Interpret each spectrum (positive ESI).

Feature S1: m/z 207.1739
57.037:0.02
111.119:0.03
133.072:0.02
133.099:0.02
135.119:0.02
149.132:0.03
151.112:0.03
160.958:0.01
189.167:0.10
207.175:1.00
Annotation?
Composition C14H23O+; not identified further. tR 1320 s.

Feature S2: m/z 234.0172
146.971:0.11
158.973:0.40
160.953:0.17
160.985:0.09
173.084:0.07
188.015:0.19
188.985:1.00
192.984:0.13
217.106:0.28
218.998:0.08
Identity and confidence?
Likely inorganic or metal-containing ion. tR 1321 s.

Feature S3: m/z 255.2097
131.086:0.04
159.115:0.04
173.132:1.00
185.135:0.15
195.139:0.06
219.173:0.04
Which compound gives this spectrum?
Candidate ion formulas, none certain: C19H27+ 0.19. tR 1323 s.

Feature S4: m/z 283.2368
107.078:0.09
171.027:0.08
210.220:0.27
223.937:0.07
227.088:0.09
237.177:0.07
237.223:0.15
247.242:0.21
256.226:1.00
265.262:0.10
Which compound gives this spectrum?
Precursor loses HCN to 256.226. Candidate ion formulas, none certain: C16H31N2O2+ 0.28. tR 1324 s.

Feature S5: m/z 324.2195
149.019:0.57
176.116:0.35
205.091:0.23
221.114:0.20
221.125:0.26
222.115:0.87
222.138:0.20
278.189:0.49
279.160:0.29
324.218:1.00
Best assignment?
Composition C18H30NO4+; not identified further. A better scan would help confirm this. tR 1325 s.

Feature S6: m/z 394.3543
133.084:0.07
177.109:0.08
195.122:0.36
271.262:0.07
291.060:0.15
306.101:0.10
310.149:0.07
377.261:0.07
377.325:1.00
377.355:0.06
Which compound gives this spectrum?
Best ion formula, uncertain: C21H48NO5+. This ion alone may not settle the call. tR 1327 s.
Peaks: 195.122 = C8H19O5+; 377.325 = C21H45O5+ (NH3 lost)

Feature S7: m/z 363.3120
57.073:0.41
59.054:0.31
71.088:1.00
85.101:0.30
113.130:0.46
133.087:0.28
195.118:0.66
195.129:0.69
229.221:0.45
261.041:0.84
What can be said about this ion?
Best ion formula, uncertain: C20H43O5+. tR 1328 s.

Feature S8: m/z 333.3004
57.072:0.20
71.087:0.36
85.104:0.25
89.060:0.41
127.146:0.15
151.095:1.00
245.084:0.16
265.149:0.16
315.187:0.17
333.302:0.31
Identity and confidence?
C19H41O4+; most likely C19H40O4 as [M+H]+. No structure assigned. A better scan would help confirm this. tR 1331 s.
Peaks: 151.095 = C6H15O4+; 333.302 = precursor
Ranked candidates for C19H40O4 [M+H]+: 2-[2-(2-tridecoxyethoxy)ethoxy]ethanol, CCCCCCCCCCCCCOCCOCCOCCO (0.37); 2-[2-[2-(2-pentyloctoxy)ethoxy]ethoxy]ethanol, CCCCCCC(CCCCC)COCCOCCOCCO (0.04); 2-[2-(2-tridecan-6-yloxyethoxy)ethoxy]ethanol, CCCCCCCC(CCCCC)OCCOCCOCCO (0.03); 1-[2-[2-(2-hexoxyethoxy)ethoxy]ethoxy]heptane, CCCCCCCOCCOCCOCCOCCCCCC (0.03); 2-[2-(2-tridecan-2-yloxyethoxy)ethoxy]ethanol, CCCCCCCCCCCC(C)OCCOCCOCCO (0.03); other (0.50)

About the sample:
Species: Aspergillus sydowii
MS platform: TripleTOF 5600
Preparation in this study: Cell-free supernatant lyophilized, extracted with cold acetone, resuspended in water:acetonitrile 95:5. Phenyl-Hexyl nanoLC, TripleTOF 5600+ ESI positive, data-dependent acquisition.
This injection: material: culture supernatant; method: TripleTOF 5600+ positive, Phenyl-Hexyl nanoLC; treatment: 1 M NaCl (optimal); time: 4 days; strain: EXF-12860
Data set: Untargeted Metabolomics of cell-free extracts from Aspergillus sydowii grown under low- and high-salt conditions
